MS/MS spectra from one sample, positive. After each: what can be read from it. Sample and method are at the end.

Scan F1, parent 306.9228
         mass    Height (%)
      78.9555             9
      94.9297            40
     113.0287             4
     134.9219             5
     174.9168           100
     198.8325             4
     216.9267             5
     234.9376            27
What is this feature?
Reads as inorganic or metal-containing ion. Retention time: 1.6 min.

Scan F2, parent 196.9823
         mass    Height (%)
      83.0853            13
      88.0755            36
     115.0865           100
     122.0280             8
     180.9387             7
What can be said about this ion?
Formula: undetermined. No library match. Retention time: 1.7 min.

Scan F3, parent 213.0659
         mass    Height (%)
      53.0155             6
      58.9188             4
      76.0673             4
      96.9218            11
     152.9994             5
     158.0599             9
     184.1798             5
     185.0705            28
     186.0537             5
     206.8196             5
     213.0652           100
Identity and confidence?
[M+H]+ of C12H8N2O2; best candidate, uncertain: 2-Amino-3H-phenoxazin-3-one, Nc1cc2nc3ccccc3oc-2cc1=O. Retention time: 1.7 min.

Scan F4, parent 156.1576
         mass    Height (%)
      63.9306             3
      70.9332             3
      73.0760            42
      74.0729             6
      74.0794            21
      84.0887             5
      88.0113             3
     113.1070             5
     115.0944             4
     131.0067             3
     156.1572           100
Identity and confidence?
Ion formula C9H19N2+; adduct and structure open. The selected precursor is its M+1 isotope peak. Retention time: 1.7 min.

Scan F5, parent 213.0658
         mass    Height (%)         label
      59.9395             3
      77.0357             3
     130.0647             3 C9H8N+ (loss of C3HNO2)
     137.0721             3
     158.0599             5 C10H8NO+ (loss of C2HNO)
     173.8392             3
     185.0705            29 C11H9N2O+ (loss of CO)
     186.0547            12 C11H8NO2+ (loss of HCN)
     195.1909             4
     213.0654           100   precursor
Best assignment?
[M+H]+ of C12H8N2O2, probably 2-Amino-3H-phenoxazin-3-one, Nc1cc2nc3ccccc3oc-2cc1=O. Retention time: 1.1 min.
Ranked candidates for C12H8N2O2 [M+H]+: 2-Amino-3H-phenoxazin-3-one, Nc1cc2nc3ccccc3oc-2cc1=O, p=0.89; not listed, p=0.11

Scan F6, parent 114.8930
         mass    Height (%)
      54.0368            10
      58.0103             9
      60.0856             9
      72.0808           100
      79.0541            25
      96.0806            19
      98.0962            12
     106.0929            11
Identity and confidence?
Formula: undetermined. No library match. Retention time: 8.7 min.

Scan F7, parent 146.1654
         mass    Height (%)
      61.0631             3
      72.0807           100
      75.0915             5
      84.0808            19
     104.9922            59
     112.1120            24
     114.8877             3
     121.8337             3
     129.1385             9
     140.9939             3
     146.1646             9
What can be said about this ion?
Best structure, with high confidence: spermidine, NCCCCNCCCN (C7H19N3, [M+H]+). Much of the strong signal is not assigned to this ion. Retention time: 5.9 min.

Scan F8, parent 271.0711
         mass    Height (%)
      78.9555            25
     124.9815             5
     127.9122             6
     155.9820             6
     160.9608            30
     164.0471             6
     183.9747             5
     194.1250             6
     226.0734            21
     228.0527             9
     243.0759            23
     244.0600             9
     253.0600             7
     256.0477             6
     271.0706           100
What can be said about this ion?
Losses from the precursor: H2O to 253.0600, HCN to 244.0600, CO to 243.0759. Formula: undetermined. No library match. Retention time: 1.5 min.

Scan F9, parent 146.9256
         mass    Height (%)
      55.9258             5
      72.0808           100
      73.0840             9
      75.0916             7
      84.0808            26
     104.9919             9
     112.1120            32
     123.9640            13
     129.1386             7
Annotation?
Formula: undetermined. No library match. Retention time: 7.0 min.

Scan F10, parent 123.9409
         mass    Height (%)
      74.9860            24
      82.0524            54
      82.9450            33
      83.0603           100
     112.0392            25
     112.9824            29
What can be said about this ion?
Formula: undetermined. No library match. Retention time: 2.0 min.

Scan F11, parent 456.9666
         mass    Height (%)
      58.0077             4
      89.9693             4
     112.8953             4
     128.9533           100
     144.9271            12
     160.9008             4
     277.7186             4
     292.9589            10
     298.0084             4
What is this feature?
Reads as inorganic or metal-containing ion. Retention time: 5.9 min.

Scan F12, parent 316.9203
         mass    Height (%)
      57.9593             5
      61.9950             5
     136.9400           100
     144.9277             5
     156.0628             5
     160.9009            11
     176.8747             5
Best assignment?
Reads as inorganic or metal-containing ion. Retention time: 5.2 min.

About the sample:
Acquired on: Thermo Fusion
This injection: run type: standard; material: metabolite standards; method: positive ion mode
Study: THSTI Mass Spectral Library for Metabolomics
Tags: metabolomics, standards
Repository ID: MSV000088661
